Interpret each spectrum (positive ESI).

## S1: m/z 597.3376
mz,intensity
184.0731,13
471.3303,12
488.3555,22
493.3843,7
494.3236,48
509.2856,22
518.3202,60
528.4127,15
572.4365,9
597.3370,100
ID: Best ion formula, uncertain: C33H50NaO8+. Confidence 0.57. Retention 1.2 min.
Annotated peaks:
  184.0731: C9H12O4+•
  509.2856: C29H42NaO6+ (C4H8O2 lost)
  518.3202: C28H47NaO7+•
  597.3370: C33H50NaO8+ precursor

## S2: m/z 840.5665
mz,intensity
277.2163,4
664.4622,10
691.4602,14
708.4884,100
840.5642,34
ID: Best ion formula, uncertain: C42H82NO15+. The call may need more than this one scan. Confidence 0.63. Retention 1.1 min.
Annotated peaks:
  664.4622: C34H66NO11+
  691.4602: C36H67O12+
  708.4884: C36H70NO12+
  840.5642: C42H82NO15+ precursor

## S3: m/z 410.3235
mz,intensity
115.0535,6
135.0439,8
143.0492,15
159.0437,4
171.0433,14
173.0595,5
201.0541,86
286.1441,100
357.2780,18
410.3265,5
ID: Best ion formula, uncertain: C24H44NO4+. This scan alone may not settle the call. Retention 0.6 min.

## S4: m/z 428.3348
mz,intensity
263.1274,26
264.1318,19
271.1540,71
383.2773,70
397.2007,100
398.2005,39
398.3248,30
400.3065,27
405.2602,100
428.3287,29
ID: Neutral losses: CH2O to 398.3248, C2H7N to 383.2773. Retention 1.2 min.

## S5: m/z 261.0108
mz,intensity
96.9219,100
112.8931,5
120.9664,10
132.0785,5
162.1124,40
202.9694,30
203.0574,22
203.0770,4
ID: Likely inorganic or metal-containing ion. Confidence 0.80. Retention 0.4 min.

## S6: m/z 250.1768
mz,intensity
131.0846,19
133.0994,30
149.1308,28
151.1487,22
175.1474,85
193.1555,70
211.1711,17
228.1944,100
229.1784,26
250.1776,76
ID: Best ion formula, uncertain: C13H25NNaO2+. Another ion of the same compound would help confirm this. Confidence 0.80. Retention 0.5 min.
Annotated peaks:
  131.0846: C10H11+
  151.1487: C11H19+ (C2H6NNaO2 lost)
  175.1474: C13H19+ (H6NNaO2 lost)
  193.1555: C11H22NaO+ (C2H3NO lost)
  250.1776: C13H25NNaO2+ precursor

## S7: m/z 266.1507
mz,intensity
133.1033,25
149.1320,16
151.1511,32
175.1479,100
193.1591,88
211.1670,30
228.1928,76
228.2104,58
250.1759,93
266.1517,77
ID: Best ion formula, uncertain: C13H25KNO2+. Another ion of the same compound would help confirm this. Much of the strong signal is not assigned to this ion. Retention 0.5 min.

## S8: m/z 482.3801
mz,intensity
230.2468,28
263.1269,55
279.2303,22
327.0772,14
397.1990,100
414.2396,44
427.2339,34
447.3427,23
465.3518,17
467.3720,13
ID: Neutral losses: H2O + NH3 to 447.3427. Retention 1.1 min.

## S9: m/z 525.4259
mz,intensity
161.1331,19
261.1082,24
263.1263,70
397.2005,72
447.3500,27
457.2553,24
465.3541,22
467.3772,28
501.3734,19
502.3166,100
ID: Fragments with one fitting formula: 161.1331 C12H17+. Retention 1.1 min.

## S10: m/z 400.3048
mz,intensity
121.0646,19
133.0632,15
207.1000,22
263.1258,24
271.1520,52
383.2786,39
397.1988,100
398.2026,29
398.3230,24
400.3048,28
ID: Neutral losses: NH3 to 383.2786. Retention 1.2 min.

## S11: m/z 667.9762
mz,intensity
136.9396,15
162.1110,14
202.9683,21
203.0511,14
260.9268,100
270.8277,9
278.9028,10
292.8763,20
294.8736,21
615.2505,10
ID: Likely inorganic or metal-containing ion. Confidence 0.65. Retention 0.4 min.

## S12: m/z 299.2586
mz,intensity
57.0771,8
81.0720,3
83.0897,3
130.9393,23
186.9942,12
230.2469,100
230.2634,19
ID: Best ion formula, uncertain: C18H35O3+. This scan alone may not settle the call. Much of the strong signal is not assigned to this ion. Retention 1.1 min.

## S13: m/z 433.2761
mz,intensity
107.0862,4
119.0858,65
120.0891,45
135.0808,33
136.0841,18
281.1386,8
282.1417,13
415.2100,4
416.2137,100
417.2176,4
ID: Fragments with one fitting formula: 135.0808 C9H11O+, 119.0858 C9H11+. Retention 0.6 min.

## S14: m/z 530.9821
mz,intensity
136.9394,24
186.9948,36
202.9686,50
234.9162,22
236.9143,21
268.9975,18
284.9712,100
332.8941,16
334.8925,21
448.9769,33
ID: Likely inorganic or metal-containing ion. Confidence 0.80. Retention 0.4 min.

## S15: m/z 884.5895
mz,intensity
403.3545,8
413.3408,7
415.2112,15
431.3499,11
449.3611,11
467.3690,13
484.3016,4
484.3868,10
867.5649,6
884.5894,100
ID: Neutral losses: NH3 to 867.5649. Retention 1.0 min.

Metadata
Organism or sample type: Homo sapiens
Material: plasma
Dataset: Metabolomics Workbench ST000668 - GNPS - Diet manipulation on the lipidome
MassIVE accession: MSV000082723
